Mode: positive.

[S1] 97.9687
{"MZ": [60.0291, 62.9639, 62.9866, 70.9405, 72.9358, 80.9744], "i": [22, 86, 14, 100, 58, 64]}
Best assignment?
Likely inorganic or metal-containing ion. Retention 244 s.

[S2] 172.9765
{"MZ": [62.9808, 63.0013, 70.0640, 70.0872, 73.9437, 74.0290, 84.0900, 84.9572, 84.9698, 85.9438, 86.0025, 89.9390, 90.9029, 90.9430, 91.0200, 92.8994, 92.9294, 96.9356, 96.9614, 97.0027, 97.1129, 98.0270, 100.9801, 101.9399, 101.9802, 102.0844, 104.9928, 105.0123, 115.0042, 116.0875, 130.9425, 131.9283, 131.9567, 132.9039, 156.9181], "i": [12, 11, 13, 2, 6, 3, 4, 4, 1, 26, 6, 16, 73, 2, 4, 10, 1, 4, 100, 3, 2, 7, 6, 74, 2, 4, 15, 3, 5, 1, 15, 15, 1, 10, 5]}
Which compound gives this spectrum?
Likely inorganic or metal-containing ion. Retention 244 s.

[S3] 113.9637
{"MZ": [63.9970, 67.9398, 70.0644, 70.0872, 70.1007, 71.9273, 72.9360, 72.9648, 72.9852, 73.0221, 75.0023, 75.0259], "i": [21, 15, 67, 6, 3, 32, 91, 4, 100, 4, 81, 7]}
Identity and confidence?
Likely inorganic or metal-containing ion. A better scan would help confirm this. Retention 244 s.

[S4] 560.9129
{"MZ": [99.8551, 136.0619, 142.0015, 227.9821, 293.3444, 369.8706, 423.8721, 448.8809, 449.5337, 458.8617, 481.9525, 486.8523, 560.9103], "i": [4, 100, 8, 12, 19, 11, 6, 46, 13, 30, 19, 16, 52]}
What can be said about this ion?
Likely inorganic or metal-containing ion. Retention 245 s.

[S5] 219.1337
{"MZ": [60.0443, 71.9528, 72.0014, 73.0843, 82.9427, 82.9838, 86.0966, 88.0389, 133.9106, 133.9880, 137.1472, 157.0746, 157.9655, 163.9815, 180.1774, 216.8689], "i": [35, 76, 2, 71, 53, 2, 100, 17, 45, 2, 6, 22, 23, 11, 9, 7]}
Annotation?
C9H19N2O4+; most likely C9H18N2O4 as [M+H]+. No structure assigned. Some main peaks are unassigned, so the spectrum may be mixed. Retention 247 s.

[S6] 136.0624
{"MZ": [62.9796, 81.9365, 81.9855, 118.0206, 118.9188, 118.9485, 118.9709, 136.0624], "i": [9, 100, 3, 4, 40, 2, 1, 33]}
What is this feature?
Best ion formula, uncertain: C5H6N5+. A better scan would help confirm this. Some main peaks are unassigned, so the spectrum may be mixed. Retention 252 s.

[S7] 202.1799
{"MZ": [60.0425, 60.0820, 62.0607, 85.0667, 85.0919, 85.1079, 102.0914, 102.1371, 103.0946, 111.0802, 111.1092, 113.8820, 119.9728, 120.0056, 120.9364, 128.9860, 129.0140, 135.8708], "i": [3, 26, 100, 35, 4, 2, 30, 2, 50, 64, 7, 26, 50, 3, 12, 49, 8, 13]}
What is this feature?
Tentatively 4-Hydroxy-1-(2-hydroxyethyl)-2,2,6,6-tetramethylpiperidine, CC1(C)CC(O)CC(C)(C)N1CCO (C11H23NO2, [M+H]+). Some main peaks are unassigned, so the spectrum may be mixed. Retention 252 s.

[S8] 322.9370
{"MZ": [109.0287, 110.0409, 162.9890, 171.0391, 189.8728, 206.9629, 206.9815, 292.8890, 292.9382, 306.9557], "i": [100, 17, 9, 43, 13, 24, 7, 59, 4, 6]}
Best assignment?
Small ions: 109.0287 C6H5O2+. Retention 253 s.

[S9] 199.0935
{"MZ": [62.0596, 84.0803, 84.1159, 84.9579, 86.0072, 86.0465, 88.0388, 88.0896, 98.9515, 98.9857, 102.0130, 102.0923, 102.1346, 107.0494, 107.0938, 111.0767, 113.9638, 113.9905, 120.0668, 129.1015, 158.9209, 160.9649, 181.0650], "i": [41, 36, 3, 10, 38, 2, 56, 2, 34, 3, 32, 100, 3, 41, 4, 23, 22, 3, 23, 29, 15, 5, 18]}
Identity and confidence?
Small ions: 62.0596 C2H8NO+. Retention 253 s.

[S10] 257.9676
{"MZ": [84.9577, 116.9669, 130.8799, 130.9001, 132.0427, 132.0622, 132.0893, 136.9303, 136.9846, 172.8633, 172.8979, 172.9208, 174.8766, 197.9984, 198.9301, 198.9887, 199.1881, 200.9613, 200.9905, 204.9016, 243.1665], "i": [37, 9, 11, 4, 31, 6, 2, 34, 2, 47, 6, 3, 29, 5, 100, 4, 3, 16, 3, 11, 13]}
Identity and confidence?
Likely inorganic or metal-containing ion. Retention 253 s.

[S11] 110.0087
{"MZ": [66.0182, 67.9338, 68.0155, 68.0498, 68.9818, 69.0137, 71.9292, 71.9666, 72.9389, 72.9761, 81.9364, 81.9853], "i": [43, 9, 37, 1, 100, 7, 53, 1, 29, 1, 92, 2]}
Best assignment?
Likely inorganic or metal-containing ion. A better scan would help confirm this. Retention 255 s.

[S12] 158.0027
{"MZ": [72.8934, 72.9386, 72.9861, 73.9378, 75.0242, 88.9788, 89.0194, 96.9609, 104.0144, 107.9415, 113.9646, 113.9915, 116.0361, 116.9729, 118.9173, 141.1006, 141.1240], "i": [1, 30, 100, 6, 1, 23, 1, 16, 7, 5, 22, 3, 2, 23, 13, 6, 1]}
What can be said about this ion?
Likely inorganic or metal-containing ion. Retention 255 s.

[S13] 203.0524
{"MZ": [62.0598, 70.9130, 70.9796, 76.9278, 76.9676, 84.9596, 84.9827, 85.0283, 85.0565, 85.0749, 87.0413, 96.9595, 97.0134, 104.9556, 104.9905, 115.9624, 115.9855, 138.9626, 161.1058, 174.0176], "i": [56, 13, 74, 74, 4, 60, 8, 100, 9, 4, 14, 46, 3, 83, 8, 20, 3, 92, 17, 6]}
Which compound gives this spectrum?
Unknown. Retention 255 s.

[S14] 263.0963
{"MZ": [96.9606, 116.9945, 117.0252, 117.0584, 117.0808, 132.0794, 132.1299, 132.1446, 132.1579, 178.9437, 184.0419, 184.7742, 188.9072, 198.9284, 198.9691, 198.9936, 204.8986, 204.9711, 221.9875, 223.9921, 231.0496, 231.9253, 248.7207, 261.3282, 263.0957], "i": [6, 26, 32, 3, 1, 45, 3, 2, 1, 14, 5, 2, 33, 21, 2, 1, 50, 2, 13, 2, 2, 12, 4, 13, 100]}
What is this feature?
Best ion formula, uncertain: C12H15N4OS+. A better scan would help confirm this. Some main peaks are unassigned, so the spectrum may be mixed. Retention 256 s.

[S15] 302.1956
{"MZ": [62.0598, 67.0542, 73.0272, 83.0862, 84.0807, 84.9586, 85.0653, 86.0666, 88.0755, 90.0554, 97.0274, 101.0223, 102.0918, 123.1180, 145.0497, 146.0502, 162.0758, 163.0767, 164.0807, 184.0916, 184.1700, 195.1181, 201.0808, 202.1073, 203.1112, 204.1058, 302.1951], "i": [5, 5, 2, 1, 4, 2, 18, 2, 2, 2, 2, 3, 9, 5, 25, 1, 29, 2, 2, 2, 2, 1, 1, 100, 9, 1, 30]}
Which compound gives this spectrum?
Likely CC1(C)CC(O)CC(C)(C)N1CCOC(=O)CCC(=O)O (C15H27NO5, [M+H]+). Retention 258 s.
Ranked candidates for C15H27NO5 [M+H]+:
CC1(C)CC(O)CC(C)(C)N1CCOC(=O)CCC(=O)O: 72%
something else: 28%
Fragment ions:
62.0598 = C2H8NO+
67.0542 = C5H7+
85.0653 = C5H9O+
102.0918 = C5H12NO+
145.0497 = C6H9O4+ from *CCOC(=O)CCC(=O)O
162.0758 = C6H12NO4+
202.1073 = C9H16NO4+
302.1951 = precursor

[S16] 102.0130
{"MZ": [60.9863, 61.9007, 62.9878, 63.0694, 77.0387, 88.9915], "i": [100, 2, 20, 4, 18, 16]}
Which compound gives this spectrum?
Likely inorganic or metal-containing ion. Retention 258 s.

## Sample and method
Sample origin: Homo sapiens
Acquired on: 6540 Q-TOF LC/MS
This injection: material: MAIT cells (CD161+ TCR Va7.2+), intracellular extract; time: 16 h; treatment: IL-12/IL-18 plus anti-CD3/CD28
Study: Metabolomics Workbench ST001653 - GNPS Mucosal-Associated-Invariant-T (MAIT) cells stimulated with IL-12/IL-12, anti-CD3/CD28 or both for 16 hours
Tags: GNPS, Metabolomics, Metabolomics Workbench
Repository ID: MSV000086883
